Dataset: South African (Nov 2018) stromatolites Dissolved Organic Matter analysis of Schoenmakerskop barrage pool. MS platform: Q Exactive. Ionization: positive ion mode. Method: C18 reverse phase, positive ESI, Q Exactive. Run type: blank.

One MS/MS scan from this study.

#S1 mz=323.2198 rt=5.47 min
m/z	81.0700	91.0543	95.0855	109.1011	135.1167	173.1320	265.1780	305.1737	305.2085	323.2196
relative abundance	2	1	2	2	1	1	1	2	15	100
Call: Ranked ion formulas (unconfirmed): C17H32NaO4+ (79% of fragment height). Neutral losses: H2O to 305.2085. Small ions: 173.1320 C13H17+, 135.1167 C10H15+, 109.1011 C8H13+, 95.0855 C7H11+, 91.0543 C7H7+, 81.0700 C6H9+.
